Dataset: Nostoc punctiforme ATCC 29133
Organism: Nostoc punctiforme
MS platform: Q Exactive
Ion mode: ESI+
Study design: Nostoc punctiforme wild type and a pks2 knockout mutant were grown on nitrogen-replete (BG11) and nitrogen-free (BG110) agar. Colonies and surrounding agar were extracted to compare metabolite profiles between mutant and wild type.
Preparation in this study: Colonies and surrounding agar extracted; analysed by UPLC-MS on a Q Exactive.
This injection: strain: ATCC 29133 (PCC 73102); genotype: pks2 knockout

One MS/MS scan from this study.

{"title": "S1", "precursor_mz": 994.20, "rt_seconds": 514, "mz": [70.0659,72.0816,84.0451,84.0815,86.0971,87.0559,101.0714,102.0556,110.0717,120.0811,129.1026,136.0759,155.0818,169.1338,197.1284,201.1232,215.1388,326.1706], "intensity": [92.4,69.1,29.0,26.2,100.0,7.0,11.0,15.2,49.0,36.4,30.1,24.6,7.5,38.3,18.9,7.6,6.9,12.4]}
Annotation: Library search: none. No confident formula. By mass alone: 155.0818 C7H11N2O2+, 136.0759 C8H10NO+, 110.0717 C5H8N3+, 102.0556 C4H8NO2+, 101.0714 C4H9N2O+, 87.0559 C3H7N2O+, 86.0971 C5H12N+, 84.0815 C5H10N+, 84.0451 C4H6NO+, 72.0816 C4H10N+, 70.0659 C4H8N+. Often a marker: 136.0759 (tyrosine immonium), 110.0717 (histidine immonium), 86.0971 (leucine or isoleucine immonium); isomers are possible.
